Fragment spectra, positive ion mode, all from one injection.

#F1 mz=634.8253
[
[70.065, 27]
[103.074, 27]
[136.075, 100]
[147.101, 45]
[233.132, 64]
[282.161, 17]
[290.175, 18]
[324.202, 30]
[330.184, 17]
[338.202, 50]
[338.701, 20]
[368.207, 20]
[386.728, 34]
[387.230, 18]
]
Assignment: Fragments with one fitting formula: 70.065 C4H8N+. Often a marker: 70.065 (proline immonium); isomers are possible. Elutes at 4.0 min.

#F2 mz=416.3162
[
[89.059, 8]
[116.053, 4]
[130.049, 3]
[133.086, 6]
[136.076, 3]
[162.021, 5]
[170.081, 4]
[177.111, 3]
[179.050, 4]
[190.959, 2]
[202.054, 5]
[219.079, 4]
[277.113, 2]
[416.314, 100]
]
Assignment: Best ion formula, uncertain: C26H42NO3+. Elutes at 4.1 min.

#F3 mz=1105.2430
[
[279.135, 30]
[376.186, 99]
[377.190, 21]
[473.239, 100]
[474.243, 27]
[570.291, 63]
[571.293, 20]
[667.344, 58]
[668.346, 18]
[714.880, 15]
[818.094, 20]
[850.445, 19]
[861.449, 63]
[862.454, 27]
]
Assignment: Not annotated. Elutes at 4.3 min.

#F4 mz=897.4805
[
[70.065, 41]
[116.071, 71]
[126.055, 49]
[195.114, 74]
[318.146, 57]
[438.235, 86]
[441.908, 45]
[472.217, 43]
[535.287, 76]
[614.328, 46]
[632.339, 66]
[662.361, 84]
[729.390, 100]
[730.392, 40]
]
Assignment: Fragments with one fitting formula: 116.071 C5H10NO2+, 70.065 C4H8N+. Often a marker: 70.065 (proline immonium); isomers are possible. Elutes at 4.2 min.

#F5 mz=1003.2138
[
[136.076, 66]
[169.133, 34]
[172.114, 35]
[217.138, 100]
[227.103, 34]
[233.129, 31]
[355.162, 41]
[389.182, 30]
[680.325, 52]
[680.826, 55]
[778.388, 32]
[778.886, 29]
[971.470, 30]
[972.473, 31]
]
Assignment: Not annotated. Elutes at 4.2 min.

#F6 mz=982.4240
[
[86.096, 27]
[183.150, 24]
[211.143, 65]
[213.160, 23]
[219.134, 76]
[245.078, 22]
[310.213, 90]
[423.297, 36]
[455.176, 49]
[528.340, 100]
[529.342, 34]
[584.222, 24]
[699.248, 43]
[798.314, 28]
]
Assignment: Fragments with one fitting formula: 86.096 C5H12N+. Often a marker: 86.096 (leucine or isoleucine immonium); isomers are possible. Elutes at 4.0 min.

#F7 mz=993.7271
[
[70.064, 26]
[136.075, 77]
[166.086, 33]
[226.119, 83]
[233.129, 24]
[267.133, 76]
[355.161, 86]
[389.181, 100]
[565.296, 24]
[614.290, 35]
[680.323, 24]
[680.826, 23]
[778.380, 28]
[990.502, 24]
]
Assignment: Fragments with one fitting formula: 70.064 C4H8N+. Often a marker: 70.064 (proline immonium); isomers are possible. Elutes at 4.2 min.

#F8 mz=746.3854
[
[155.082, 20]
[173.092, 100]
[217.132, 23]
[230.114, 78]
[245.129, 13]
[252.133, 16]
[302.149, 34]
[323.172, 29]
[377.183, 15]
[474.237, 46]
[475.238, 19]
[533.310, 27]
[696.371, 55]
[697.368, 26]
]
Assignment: Unassigned. Elutes at 4.0 min.

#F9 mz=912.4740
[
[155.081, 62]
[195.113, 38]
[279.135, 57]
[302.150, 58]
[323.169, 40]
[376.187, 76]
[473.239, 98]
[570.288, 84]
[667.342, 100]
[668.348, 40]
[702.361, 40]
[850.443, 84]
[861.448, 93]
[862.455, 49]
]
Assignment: Unknown. Elutes at 4.5 min.

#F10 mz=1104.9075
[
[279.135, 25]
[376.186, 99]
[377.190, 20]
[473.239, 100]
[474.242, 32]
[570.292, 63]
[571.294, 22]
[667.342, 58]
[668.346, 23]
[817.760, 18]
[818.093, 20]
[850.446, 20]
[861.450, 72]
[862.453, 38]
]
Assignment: Unknown. Elutes at 4.3 min.

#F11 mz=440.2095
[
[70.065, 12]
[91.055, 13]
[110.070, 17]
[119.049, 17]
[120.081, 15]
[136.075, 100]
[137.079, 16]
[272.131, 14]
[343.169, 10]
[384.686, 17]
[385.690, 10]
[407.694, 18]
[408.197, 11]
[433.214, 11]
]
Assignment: Fragments with one fitting formula: 120.081 C8H10N+, 70.065 C4H8N+. Often a marker: 120.081 (phenylalanine immonium); isomers are possible. Elutes at 4.0 min.

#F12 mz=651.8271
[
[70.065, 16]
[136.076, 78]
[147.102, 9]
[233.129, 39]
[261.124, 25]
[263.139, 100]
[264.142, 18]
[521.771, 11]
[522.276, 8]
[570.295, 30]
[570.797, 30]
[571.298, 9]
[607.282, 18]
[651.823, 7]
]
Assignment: Fragments with one fitting formula: 147.102 C7H15O3+, 70.065 C4H8N+. Often a marker: 70.065 (proline immonium); isomers are possible. Elutes at 4.0 min.

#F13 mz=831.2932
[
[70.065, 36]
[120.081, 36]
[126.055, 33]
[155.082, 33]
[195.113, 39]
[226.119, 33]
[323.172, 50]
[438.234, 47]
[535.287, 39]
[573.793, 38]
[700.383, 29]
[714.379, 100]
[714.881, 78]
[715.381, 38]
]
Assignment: Fragments with one fitting formula: 120.081 C8H10N+, 70.065 C4H8N+. Often a marker: 120.081 (phenylalanine immonium), 70.065 (proline immonium); isomers are possible. Elutes at 4.5 min.

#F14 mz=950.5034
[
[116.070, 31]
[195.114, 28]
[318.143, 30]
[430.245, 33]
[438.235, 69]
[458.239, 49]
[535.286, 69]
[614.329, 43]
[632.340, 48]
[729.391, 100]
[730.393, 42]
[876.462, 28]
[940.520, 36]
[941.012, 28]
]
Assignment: Fragments with one fitting formula: 116.070 C5H10NO2+. Elutes at 4.2 min.

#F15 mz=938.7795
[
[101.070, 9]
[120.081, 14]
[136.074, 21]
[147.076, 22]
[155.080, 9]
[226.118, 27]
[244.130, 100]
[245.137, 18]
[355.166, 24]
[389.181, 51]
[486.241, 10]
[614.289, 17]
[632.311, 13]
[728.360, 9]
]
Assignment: Fragments with one fitting formula: 147.076 C5H11N2O3+, 120.081 C8H10N+, 101.070 C4H9N2O+. Elutes at 4.1 min.

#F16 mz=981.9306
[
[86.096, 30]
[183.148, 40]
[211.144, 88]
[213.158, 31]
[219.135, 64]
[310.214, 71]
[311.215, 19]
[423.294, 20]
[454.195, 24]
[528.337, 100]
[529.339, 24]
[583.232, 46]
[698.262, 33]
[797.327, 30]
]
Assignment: Fragments with one fitting formula: 86.096 C5H12N+. Often a marker: 86.096 (leucine or isoleucine immonium); isomers are possible. Elutes at 4.0 min.

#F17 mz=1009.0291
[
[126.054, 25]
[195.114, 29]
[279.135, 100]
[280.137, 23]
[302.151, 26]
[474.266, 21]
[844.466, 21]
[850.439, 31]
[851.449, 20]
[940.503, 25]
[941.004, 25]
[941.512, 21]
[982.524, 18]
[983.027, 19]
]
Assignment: Unassigned. Elutes at 4.4 min.

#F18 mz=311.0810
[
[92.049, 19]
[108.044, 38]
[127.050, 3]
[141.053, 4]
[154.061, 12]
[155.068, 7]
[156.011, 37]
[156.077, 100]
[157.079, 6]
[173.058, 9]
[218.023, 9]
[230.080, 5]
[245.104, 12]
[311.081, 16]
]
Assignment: [M+H]+ of C12H14N4O4S, probably Sulfadimethoxine, COc1cc(NS(=O)(=O)c2ccc(N)cc2)nc(OC)n1. Elutes at 4.0 min.
Possible structures for C12H14N4O4S [M+H]+ (probability): Sulfadimethoxine, COc1cc(NS(=O)(=O)c2ccc(N)cc2)nc(OC)n1 0.79 | sulphamoprine, COc1cc(OC)nc(NS(=O)(=O)c2ccc(N)cc2)n1 0.09 | Sulfadoxine, COc1ncnc(NS(=O)(=O)c2ccc(N)cc2)c1OC 0.05 | not listed 0.07
Assigned peaks: 311.081 C12H15N4O4S+ (precursor) | 245.104 C12H13N4O2+ loss of H2O2S | 218.023 C6H8N3O4S+ (piece *S(=O)(=O)Nc1cc(OC)nc(OC)n1) | 156.077 C6H10N3O2+ (piece *Nc1cc(OC)nc(OC)n1) | 156.011 C6H6NO2S+ (piece *S(=O)(=O)c1ccc(N)cc1) | 154.061 C6H8N3O2+ (piece *Nc1cc(OC)nc(OC)n1) | 108.044 C6H6NO+ | 92.049 C6H6N+ (piece *c1ccc(N)cc1)

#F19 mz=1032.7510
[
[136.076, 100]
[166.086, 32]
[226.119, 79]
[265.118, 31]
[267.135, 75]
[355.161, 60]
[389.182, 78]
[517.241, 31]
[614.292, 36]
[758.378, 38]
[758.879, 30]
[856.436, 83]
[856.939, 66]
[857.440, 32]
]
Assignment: No confident match or formula. Elutes at 4.1 min.

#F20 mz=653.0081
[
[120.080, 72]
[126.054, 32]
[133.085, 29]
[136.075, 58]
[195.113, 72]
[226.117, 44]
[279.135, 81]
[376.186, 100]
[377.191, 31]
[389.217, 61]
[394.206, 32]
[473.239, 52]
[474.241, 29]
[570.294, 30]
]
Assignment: Not annotated. Elutes at 4.2 min.

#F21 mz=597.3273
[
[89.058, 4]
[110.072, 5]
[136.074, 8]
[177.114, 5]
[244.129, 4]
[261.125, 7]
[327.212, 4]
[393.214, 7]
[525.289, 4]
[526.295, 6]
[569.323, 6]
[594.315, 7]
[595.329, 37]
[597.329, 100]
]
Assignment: Best ion formula, uncertain: C30H46N4NaO7+. This ion alone may not settle the call. Elutes at 4.1 min.

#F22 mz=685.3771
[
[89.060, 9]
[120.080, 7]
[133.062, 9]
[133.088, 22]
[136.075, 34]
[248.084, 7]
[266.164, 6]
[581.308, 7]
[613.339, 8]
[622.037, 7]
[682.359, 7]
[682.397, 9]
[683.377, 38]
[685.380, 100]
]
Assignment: Fragments with one fitting formula: 89.060 C4H9O2+. Often a marker: 89.060 (polyethylene glycol unit); isomers are possible. Elutes at 4.2 min.

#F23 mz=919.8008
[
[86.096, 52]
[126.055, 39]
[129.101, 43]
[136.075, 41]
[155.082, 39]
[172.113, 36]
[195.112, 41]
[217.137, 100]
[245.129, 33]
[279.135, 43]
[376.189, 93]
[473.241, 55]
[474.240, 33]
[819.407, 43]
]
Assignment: Fragments with one fitting formula: 172.113 C12H14N+, 126.055 C6H8NO2+, 86.096 C5H12N+. Often a marker: 86.096 (leucine or isoleucine immonium); isomers are possible. Elutes at 4.5 min.

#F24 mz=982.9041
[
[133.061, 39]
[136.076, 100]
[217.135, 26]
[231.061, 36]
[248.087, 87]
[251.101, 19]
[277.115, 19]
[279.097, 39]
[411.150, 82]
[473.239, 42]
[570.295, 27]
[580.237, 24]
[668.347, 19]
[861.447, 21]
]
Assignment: Fragments with one fitting formula: 136.076 C8H10NO+. Often a marker: 136.076 (tyrosine immonium); isomers are possible. Elutes at 4.2 min.

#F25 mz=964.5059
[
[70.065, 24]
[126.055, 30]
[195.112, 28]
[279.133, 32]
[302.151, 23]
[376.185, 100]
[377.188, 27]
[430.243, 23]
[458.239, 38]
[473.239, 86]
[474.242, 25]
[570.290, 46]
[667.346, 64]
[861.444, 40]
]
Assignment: Fragments with one fitting formula: 70.065 C4H8N+. Often a marker: 70.065 (proline immonium); isomers are possible. Elutes at 4.3 min.

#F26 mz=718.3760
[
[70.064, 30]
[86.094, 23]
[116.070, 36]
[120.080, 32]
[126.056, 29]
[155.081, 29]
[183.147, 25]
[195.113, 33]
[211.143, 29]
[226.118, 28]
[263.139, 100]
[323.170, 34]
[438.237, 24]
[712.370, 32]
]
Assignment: Fragments with one fitting formula: 126.056 C6H8NO2+, 120.080 C8H10N+, 116.070 C5H10NO2+, 70.064 C4H8N+. Often a marker: 120.080 (phenylalanine immonium), 70.064 (proline immonium); isomers are possible. Elutes at 4.1 min.

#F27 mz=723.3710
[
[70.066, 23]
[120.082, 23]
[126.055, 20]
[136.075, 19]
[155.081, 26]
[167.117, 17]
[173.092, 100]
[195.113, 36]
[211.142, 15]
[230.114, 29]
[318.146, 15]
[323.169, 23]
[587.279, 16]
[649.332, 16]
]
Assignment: Fragments with one fitting formula: 70.066 C4H8N+. Often a marker: 70.066 (proline immonium); isomers are possible. Elutes at 4.1 min.

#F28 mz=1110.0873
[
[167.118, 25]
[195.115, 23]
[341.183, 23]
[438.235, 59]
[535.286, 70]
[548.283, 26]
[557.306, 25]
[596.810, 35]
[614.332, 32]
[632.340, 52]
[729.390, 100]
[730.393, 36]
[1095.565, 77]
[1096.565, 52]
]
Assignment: Unknown. Elutes at 4.4 min.

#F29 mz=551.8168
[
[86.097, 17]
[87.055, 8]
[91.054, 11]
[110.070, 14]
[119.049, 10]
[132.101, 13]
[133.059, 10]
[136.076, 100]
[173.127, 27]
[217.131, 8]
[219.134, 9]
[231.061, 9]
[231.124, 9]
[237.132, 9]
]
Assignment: Fragments with one fitting formula: 91.054 C7H7+, 87.055 C3H7N2O+, 86.097 C5H12N+. Often a marker: 86.097 (leucine or isoleucine immonium); isomers are possible. Elutes at 4.0 min.

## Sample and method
Species: Homo sapiens
Mass spectrometer: maXis
Sample: material: saliva; time: time point 4; extract: methanol
Project: SEED - Saliva Metabolomics
Accession: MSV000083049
